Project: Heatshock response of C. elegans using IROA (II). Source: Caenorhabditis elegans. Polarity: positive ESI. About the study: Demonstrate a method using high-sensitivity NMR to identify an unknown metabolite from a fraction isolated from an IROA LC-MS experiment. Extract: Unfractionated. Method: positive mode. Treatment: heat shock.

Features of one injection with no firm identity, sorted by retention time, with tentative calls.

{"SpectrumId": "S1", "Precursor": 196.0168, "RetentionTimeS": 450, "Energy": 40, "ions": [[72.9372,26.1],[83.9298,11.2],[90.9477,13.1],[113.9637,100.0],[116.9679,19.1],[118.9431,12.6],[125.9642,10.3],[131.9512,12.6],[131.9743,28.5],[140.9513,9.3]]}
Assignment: Reads as inorganic or metal-containing ion. The spectrum may be mixed.

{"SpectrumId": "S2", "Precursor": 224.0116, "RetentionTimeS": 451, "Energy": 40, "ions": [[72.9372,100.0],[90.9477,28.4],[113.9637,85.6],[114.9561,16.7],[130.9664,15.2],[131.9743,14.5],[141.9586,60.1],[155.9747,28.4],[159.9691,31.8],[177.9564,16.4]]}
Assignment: Reads as inorganic or metal-containing ion. The spectrum may be mixed.

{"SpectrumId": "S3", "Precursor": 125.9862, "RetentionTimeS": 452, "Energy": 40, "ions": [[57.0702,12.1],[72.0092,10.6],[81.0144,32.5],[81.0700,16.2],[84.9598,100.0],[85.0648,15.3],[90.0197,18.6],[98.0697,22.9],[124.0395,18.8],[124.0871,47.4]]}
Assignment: Not annotated.

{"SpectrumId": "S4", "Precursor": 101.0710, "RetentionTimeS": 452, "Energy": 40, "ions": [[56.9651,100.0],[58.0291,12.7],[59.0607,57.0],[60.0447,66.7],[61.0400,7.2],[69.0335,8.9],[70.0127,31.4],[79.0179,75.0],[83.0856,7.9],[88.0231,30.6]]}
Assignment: The ion is C4H9N2O+. This ion alone may not settle the call.

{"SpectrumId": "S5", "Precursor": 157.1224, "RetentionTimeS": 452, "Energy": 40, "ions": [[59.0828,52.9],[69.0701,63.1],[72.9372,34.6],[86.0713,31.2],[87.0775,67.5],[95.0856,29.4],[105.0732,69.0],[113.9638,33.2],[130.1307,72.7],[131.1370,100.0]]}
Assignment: Small ions: 95.0856 C7H11+, 86.0713 C3H8N3+, 69.0701 C5H9+.

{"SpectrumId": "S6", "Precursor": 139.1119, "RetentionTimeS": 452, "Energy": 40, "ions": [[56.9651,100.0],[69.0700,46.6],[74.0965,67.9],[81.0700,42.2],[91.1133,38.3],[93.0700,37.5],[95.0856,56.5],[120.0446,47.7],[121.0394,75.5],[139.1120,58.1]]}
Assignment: Tentative composition C9H15O+. Some main peaks are unassigned, so the spectrum may be mixed. The spectrum may be mixed.

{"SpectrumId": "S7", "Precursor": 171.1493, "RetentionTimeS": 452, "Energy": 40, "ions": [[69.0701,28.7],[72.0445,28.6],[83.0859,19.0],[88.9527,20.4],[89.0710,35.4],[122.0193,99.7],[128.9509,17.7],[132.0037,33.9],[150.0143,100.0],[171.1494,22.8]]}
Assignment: Tentative composition C9H19N2O+. This spectrum alone may not be enough to confirm it. Some main peaks are unassigned, so the spectrum may be mixed. The spectrum may be mixed.

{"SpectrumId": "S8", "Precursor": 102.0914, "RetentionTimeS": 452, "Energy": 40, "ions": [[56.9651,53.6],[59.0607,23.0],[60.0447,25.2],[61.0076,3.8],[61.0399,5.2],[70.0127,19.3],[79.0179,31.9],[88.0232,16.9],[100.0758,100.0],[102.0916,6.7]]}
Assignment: The ion is C5H12NO+. Some main peaks are unassigned, so the spectrum may be mixed. The spectrum may be mixed.

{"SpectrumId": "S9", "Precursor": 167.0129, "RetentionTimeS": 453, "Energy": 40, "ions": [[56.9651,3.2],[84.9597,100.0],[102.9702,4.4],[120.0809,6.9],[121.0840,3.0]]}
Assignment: Likely calcium adduct ion: CaC5H7N2O2+.

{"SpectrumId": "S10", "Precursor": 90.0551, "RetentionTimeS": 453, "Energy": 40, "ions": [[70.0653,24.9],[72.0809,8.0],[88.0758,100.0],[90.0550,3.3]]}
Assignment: Unassigned. The spectrum may be mixed.

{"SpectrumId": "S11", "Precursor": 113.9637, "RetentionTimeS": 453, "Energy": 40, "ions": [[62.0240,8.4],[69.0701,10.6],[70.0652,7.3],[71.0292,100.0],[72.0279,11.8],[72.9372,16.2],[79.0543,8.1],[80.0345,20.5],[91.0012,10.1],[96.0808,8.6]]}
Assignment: Unknown. The spectrum may be mixed.

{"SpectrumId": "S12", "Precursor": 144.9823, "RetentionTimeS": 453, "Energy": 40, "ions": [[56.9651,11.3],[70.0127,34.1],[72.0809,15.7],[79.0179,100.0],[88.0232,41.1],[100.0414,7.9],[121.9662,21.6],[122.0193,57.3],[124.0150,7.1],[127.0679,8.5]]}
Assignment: Not annotated. The spectrum may be mixed.

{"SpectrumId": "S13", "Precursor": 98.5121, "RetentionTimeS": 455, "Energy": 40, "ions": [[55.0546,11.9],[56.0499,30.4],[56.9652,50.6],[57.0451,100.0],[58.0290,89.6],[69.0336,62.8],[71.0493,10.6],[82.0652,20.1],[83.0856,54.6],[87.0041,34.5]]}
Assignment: Unknown.

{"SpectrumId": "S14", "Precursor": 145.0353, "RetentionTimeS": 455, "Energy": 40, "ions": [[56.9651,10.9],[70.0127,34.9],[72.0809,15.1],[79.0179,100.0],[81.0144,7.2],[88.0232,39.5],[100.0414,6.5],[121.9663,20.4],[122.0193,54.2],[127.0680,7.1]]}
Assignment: Small ions: 79.0179 C5H3O+.

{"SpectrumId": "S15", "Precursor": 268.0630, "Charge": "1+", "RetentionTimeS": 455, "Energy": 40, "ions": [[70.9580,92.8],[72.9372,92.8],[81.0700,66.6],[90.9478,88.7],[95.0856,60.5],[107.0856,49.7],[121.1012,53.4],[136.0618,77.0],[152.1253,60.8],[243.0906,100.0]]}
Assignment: Small ions: 136.0618 C5H6N5+, 121.1012 C9H13+, 107.0856 C8H11+, 95.0856 C7H11+, 81.0700 C6H9+. Commonly read as 136.0618 (protonated adenine), though other structures fit.

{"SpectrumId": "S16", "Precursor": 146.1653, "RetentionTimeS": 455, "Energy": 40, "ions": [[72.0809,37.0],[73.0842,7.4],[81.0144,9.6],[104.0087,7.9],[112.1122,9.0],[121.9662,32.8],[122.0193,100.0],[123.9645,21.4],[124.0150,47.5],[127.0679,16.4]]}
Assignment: Small ions: 72.0809 C4H10N+.

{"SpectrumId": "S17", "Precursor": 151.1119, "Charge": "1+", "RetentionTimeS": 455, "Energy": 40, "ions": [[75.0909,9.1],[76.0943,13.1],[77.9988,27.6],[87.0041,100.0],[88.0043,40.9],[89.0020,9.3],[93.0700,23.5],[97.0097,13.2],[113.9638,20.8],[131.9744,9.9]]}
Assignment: Tentative composition C10H15O+. Some main peaks are unassigned, so the spectrum may be mixed. The spectrum may be mixed.

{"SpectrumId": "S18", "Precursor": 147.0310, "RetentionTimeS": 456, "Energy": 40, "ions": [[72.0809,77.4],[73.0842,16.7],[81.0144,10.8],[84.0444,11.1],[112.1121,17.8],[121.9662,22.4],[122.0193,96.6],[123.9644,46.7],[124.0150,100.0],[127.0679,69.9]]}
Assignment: Small ions: 84.0444 C4H6NO+. The spectrum may be mixed.

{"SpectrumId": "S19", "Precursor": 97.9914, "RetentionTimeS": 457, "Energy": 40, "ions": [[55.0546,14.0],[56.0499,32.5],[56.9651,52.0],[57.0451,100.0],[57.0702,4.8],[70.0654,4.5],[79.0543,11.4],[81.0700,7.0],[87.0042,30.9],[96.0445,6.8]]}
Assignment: Unassigned. The spectrum may be mixed.

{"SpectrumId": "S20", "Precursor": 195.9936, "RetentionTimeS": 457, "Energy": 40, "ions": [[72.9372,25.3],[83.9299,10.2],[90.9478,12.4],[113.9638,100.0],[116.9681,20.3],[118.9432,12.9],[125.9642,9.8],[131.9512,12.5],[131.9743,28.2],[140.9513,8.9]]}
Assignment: Reads as inorganic or metal-containing ion.

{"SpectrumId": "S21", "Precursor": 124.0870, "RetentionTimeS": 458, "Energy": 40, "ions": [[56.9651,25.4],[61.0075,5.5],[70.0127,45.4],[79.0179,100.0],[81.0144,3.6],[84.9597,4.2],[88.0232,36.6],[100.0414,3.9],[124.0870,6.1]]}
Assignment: The ion is C6H10N3+. This ion alone may not settle the call. Some main peaks are unassigned, so the spectrum may be mixed. The spectrum may be mixed.

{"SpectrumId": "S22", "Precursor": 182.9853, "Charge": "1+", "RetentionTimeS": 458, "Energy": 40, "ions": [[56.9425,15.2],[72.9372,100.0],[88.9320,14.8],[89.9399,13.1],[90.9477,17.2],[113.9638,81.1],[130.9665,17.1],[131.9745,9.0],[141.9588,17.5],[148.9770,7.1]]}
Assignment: Reads as inorganic or metal-containing ion.

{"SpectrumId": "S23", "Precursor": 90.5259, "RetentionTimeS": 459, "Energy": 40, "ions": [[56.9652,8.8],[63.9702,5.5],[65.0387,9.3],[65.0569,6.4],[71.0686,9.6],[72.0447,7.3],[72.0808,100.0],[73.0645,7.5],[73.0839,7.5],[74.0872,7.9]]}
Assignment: Unassigned. The spectrum may be mixed.

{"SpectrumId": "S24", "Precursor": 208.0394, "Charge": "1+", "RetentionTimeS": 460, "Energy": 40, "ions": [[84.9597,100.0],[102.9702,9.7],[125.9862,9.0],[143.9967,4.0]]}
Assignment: Reads as inorganic or metal-containing ion.

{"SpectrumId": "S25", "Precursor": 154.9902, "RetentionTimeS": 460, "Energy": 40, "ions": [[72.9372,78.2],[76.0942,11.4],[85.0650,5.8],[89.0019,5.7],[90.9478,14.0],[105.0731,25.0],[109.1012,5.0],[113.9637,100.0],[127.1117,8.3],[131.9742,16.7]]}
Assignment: Reads as inorganic or metal-containing ion.

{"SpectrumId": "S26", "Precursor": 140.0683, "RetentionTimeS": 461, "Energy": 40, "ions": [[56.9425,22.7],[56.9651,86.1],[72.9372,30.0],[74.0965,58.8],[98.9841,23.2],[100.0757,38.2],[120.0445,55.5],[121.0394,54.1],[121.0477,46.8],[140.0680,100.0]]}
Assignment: The ion is C5H11NNaO2+. This ion alone may not settle the call. Some main peaks are unassigned, so the spectrum may be mixed.

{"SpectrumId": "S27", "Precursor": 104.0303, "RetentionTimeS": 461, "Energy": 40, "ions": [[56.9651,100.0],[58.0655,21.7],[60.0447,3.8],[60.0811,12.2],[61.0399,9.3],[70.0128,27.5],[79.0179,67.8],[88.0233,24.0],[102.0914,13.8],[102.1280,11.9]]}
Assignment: Unassigned. The spectrum may be mixed.

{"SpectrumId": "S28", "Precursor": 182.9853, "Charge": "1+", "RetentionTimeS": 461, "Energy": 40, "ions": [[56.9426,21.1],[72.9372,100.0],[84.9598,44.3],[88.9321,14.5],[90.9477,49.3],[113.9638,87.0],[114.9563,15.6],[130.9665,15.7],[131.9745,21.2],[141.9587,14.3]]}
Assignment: Reads as inorganic or metal-containing ion.

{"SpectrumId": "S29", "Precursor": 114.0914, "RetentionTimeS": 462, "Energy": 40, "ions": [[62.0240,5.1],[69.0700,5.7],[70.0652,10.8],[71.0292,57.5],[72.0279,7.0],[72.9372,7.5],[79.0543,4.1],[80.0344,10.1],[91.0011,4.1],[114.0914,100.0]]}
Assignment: C6H12NO+; most likely C6H11NO as [M+H]+. No structure assigned.

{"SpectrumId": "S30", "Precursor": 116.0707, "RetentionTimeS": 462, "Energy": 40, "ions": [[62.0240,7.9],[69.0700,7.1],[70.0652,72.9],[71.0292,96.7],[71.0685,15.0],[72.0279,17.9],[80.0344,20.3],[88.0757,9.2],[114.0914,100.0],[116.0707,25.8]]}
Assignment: C5H10NO2+; most likely C5H9NO2 as [M+H]+. No structure assigned. Some main peaks are unassigned, so the spectrum may be mixed.

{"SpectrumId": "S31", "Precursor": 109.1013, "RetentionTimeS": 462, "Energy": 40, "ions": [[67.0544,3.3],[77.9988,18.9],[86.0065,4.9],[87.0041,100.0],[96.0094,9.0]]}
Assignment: Tentative composition C8H13+. This spectrum alone may not be enough to confirm it. Some main peaks are unassigned, so the spectrum may be mixed. The spectrum may be mixed.

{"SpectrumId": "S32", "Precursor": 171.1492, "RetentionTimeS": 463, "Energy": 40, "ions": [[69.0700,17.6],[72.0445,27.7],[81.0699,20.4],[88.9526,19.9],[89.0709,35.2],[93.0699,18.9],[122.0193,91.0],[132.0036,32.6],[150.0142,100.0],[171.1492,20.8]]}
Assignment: Tentative composition C9H19N2O+. This spectrum alone may not be enough to confirm it. Some main peaks are unassigned, so the spectrum may be mixed.

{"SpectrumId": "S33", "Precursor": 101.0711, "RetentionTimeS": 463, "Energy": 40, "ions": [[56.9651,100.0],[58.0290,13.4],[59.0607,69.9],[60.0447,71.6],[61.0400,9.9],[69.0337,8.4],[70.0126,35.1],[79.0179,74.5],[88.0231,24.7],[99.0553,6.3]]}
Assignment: Tentative composition C4H9N2O+. This ion alone may not settle the call.

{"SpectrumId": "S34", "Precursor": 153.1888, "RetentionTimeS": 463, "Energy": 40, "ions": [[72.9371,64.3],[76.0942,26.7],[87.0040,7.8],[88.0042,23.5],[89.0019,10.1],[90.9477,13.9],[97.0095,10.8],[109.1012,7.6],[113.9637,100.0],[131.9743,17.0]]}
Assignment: Not annotated. The spectrum may be mixed.
